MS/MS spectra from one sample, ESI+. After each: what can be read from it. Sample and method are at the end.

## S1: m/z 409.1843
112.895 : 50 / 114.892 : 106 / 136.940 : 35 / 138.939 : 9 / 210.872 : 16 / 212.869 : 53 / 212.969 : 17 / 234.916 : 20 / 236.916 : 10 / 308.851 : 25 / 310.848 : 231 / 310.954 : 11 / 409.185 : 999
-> Tentative composition C16H34KO9+. This ion alone may not settle the call. RT 0.4 min.

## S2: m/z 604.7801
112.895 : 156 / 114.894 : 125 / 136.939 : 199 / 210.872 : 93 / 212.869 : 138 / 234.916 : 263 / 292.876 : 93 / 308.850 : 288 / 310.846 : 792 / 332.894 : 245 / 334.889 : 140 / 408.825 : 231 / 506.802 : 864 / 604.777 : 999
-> Likely inorganic or metal-containing ion. RT 0.4 min.

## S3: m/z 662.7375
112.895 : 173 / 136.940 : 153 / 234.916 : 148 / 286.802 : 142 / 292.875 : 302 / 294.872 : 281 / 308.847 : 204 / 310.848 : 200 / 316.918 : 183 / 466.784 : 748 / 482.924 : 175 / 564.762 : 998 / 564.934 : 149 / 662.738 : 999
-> Likely inorganic or metal-containing ion. RT 0.4 min.

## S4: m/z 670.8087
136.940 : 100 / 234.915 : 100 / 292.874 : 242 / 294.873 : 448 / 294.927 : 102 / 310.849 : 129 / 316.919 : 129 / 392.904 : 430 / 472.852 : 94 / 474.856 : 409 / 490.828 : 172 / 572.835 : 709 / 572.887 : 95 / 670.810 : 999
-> Likely inorganic or metal-containing ion. RT 0.4 min.

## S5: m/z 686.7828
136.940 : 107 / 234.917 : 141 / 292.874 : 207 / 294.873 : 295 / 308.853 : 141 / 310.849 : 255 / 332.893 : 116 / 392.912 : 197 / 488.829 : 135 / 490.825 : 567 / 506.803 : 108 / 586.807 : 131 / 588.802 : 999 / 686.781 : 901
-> Likely inorganic or metal-containing ion. RT 0.4 min.

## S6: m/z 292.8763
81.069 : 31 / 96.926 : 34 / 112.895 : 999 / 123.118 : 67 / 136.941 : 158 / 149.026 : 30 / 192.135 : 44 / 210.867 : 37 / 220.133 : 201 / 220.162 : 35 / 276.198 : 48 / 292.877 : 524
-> Likely salt cluster ion: C2H6O6ClPNaK2+. RT 0.4 min.

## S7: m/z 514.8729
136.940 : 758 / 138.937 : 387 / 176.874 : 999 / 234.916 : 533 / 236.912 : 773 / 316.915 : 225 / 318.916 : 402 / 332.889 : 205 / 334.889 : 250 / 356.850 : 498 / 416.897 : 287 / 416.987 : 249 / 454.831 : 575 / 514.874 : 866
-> Likely inorganic or metal-containing ion. RT 0.4 min.

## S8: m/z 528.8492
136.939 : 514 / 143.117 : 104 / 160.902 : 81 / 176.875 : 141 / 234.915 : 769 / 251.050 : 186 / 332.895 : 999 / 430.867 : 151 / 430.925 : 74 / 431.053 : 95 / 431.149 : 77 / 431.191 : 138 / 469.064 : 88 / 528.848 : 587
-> Likely inorganic or metal-containing ion. RT 0.5 min.

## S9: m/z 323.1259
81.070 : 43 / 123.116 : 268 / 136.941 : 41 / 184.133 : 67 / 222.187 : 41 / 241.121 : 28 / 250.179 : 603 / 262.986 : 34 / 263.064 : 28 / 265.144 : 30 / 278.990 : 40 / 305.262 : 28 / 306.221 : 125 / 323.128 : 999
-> Low-mass fragments fit 123.116 C9H15+, 81.070 C6H9+. RT 0.5 min.

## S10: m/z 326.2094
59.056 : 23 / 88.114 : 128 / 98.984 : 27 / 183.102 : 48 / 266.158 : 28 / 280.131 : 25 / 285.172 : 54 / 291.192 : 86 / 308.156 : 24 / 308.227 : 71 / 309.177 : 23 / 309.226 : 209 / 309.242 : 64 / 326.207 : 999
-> Tentative composition C19H29NNaO2+. This ion alone may not settle the call. RT 0.5 min.

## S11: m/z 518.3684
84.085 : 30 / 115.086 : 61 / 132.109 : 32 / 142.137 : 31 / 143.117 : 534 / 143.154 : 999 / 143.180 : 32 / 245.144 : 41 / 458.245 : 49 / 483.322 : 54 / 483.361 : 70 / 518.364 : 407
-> Low-mass fragments fit 143.154 C8H19N2+, 115.086 C5H11N2O+. RT 0.6 min.

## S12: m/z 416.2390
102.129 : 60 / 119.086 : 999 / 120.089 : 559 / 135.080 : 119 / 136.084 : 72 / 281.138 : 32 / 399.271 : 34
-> Low-mass fragments fit 135.080 C9H11O+, 119.086 C9H11+. Candidate ion formulas, none certain: C19H34N3O7+ 0.14. RT 0.7 min.

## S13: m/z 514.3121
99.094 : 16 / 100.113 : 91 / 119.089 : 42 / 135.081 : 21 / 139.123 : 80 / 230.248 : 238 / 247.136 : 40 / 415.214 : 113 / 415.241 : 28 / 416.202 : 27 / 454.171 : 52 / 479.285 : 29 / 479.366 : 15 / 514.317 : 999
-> Low-mass fragments fit 139.123 C8H15N2+, 135.081 C9H11O+, 100.113 C6H14N+. RT 0.7 min.

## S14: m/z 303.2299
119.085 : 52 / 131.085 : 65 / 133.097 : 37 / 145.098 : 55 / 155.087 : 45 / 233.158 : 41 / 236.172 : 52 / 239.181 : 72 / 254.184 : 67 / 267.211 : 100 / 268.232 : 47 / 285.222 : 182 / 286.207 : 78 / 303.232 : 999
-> Low-mass fragments fit 131.085 C10H11+, 119.085 C9H11+. RT 0.7 min.

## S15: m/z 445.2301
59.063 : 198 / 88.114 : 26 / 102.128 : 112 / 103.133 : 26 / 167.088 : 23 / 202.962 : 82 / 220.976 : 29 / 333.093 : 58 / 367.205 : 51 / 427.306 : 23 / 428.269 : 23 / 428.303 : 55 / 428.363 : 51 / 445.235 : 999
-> Low-mass fragments fit 102.128 C6H16N+. RT 0.9 min.

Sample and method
Sample origin: Mus musculus
This injection: material: macrophages; method: QTOF positive mode; treatment: adipocyte conditioned medium, BSA; genotype: RAGE knockout
Dataset: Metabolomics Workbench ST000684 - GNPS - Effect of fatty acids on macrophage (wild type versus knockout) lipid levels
